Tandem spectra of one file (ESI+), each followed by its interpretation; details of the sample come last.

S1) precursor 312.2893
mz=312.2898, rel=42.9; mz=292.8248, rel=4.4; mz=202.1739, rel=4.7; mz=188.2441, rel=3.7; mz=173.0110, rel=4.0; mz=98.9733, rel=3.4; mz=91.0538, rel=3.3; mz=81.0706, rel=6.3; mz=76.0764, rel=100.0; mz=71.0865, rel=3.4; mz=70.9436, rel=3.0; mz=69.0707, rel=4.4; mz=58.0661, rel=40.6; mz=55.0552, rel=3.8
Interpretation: Tentatively the lipid FA 16:1 amide of isopropanolamine (C19H37NO2, [M+H]+). This scan alone may not settle the call. Estimated probability 0.64. Observed at 38.7 min.
Peak formulas, by exact mass: 312.2898 = C19H38NO2+ precursor; 81.0706 = C6H9+; 76.0764 = C3H10NO+; 69.0707 = C5H9+; 58.0661 = C3H8N+

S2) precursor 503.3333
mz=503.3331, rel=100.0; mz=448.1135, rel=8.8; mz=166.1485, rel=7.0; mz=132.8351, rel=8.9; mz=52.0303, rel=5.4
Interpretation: Composition C25H52KO7+; not identified further. This ion alone may not settle the call. Observed at 40.8 min.

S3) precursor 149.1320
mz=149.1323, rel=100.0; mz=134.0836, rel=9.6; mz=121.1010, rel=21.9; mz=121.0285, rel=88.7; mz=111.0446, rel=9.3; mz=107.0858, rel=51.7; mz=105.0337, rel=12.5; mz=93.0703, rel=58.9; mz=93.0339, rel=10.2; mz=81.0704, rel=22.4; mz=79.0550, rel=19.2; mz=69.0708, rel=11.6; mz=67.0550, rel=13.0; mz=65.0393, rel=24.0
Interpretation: Composition C11H17+; not identified further. Estimated probability 1.00. Observed at 37.7 min.
Peak formulas, by exact mass: 149.1323 = C11H17+ precursor; 121.1010 = C9H13+; 107.0858 = C8H11+; 93.0703 = C7H9+; 81.0704 = C6H9+; 79.0550 = C6H7+; 69.0708 = C5H9+; 67.0550 = C5H7+; 65.0393 = C5H5+

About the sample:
Acquired on: Q Exactive
Study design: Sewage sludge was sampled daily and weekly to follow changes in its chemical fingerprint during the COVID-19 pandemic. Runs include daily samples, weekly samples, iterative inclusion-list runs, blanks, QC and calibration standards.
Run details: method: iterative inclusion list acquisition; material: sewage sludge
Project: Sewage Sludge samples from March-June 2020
